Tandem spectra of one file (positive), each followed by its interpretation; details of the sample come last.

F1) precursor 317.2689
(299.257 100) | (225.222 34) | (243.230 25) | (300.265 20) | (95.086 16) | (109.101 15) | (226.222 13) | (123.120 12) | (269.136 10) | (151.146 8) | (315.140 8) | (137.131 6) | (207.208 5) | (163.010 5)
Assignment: Likely the lipid MG 15:0 (C18H36O4, [M+H]+). Retention time: 513 s.
Peak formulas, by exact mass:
299.257 = C18H35O3+ (loss of H2O)
243.230 = C15H31O2+ (loss of C3H6O2)
225.222 = C15H29O+ (loss of C3H8O3)
137.131 = C10H17+
109.101 = C8H13+
95.086 = C7H11+

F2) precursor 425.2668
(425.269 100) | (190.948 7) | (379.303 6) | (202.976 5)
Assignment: Tentative composition C25H38NaO4+. A better scan would help confirm this. Retention time: 513 s.

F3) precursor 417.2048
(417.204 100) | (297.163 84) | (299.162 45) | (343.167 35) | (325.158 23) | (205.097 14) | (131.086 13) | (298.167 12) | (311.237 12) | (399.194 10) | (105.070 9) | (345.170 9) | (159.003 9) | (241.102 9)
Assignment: Mass differences fit H2O to 399.194. Fragments with one fitting formula: 131.086 C10H11+, 105.070 C8H9+. Retention time: 519 s.

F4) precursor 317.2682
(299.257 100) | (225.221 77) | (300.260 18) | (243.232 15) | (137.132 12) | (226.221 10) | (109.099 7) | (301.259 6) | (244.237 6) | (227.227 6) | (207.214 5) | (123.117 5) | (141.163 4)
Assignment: Likely the lipid MG 15:0 (C18H36O4, [M+H]+). Retention time: 522 s.
Peak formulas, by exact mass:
299.257 = C18H35O3+ (loss of H2O)
243.232 = C15H31O2+ (loss of C3H6O2)
225.221 = C15H29O+ (loss of C3H8O3)
137.132 = C10H17+
123.117 = C9H15+

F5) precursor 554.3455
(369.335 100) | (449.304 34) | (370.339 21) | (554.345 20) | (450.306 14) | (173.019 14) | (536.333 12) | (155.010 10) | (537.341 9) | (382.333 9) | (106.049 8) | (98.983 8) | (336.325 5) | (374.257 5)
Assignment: Likely the lipid LPS 20:0 (C26H52NO9P, [M+H]+). Retention time: 523 s.
Peak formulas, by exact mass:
554.345 = C26H53NO9P+ (precursor)
536.333 = C26H51NO8P+ (loss of H2O)
449.304 = C23H46O6P+
382.333 = C23H44NO3+
369.335 = C23H45O3+
336.325 = C22H42NO+
155.010 = C3H8O5P+
106.049 = C3H8NO3+

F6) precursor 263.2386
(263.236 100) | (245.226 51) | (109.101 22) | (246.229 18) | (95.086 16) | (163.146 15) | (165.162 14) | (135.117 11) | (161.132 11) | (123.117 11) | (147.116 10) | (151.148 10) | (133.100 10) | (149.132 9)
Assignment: Composition C18H31O+; not identified further. A better scan would help confirm this. Retention time: 524 s.
Peak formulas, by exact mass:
263.236 = C18H31O+ (precursor)
245.226 = C18H29+ (loss of H2O)
161.132 = C12H17+
151.148 = C11H19+
149.132 = C11H17+
147.116 = C11H15+
135.117 = C10H15+
133.100 = C10H13+
123.117 = C9H15+
109.101 = C8H13+
95.086 = C7H11+

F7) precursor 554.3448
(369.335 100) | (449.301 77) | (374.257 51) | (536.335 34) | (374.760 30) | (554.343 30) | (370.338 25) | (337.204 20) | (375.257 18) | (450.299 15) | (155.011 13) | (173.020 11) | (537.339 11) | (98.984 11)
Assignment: A weak lead: LPS 20:0, C26H52NO9P, [M+H]+. Retention time: 525 s.
Peak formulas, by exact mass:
554.343 = C26H53NO9P+ (precursor)
536.335 = C26H51NO8P+ (loss of H2O)
450.299 = C22H45NO6P+
449.301 = C23H46O6P+
369.335 = C23H45O3+
173.020 = C3H10O6P+
155.011 = C3H8O5P+
98.984 = H4O4P+

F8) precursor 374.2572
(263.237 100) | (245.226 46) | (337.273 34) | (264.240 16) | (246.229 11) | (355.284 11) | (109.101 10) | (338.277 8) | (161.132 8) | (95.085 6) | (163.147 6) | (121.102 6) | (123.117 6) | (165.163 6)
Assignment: Tentative composition C25H32N3+. Retention time: 525 s.

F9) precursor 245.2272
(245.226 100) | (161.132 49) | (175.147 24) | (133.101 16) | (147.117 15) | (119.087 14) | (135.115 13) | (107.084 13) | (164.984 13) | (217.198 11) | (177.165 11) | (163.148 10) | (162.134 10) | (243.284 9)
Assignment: Tentative composition C18H29+. A better scan would help confirm this. Retention time: 526 s.
Peak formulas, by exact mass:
245.226 = C18H29+ (precursor)
175.147 = C13H19+ (loss of C5H10)
163.148 = C12H19+ (loss of C6H10)
161.132 = C12H17+ (loss of C6H12)
147.117 = C11H15+ (loss of C7H14)
133.101 = C10H13+

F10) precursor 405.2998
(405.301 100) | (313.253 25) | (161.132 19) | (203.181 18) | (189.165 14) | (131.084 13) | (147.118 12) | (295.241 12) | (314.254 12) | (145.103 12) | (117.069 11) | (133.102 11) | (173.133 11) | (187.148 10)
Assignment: A weak lead: MG 22:5, C25H40O4, [M+H]+. Retention time: 529 s.

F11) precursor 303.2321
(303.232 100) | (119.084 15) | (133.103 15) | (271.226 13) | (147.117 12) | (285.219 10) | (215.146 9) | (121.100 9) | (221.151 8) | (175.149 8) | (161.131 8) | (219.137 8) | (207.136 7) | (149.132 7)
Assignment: Composition C20H31O2+; not identified further. Retention time: 529 s.

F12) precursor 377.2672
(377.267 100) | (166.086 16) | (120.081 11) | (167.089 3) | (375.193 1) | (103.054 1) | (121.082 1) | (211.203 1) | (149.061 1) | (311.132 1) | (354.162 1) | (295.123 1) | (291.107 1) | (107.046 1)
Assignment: Fragments with one fitting formula: 120.081 C8H10N+, 103.054 C8H7+. Commonly read as 120.081 (phenylalanine immonium), though other structures fit. Retention time: 536 s.

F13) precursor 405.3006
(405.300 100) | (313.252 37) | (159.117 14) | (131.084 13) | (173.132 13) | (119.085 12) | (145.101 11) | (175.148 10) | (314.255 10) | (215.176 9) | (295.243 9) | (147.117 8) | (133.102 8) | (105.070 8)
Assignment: Likely formula C25H40O4 ([M+H]+, ion C25H41O4+). Class: Glycerolipids. Retention time: 536 s.
Peak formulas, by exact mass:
405.300 = C25H41O4+ (precursor)
313.252 = C22H33O+ (loss of C3H8O3)
295.243 = C22H31+
175.148 = C13H19+
173.132 = C13H17+
159.117 = C12H15+
147.117 = C11H15+
145.101 = C11H13+
133.102 = C10H13+
119.085 = C9H11+
105.070 = C8H9+

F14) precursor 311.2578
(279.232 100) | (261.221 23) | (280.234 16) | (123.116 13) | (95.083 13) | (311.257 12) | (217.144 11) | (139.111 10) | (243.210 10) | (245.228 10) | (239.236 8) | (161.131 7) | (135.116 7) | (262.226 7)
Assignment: Likely the lipid FA 18:2;O methyl ester (C19H34O3, [M+H]+). Retention time: 552 s.
Peak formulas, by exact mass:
311.257 = C19H35O3+ (precursor)
279.232 = C18H31O2+ (loss of CH4O)
261.221 = C18H29O+ (loss of CH6O2)
243.210 = C18H27+ (loss of CH8O3)
239.236 = C16H31O+ (loss of C3H4O2)
139.111 = C9H15O+
135.116 = C10H15+
123.116 = C9H15+

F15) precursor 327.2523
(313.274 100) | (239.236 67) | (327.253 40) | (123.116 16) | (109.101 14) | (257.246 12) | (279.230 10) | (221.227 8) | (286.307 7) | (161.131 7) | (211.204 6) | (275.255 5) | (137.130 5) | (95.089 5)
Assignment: Tentative composition C19H35O4+. Retention time: 553 s.
Peak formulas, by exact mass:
327.253 = C19H35O4+ (precursor)
279.230 = C18H31O2+ (loss of CH4O2)
257.246 = C16H33O2+ (loss of C3H2O2)
239.236 = C16H31O+ (loss of C3H4O3)
221.227 = C16H29+
123.116 = C9H15+
109.101 = C8H13+

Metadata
Source: Homo sapiens
Instrument: maXis
Study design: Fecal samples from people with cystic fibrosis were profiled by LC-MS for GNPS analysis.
Run details: material: feces; clinical group: cystic fibrosis
Data set: CF Fecal study
Keywords: cystic fibrosis, fecal
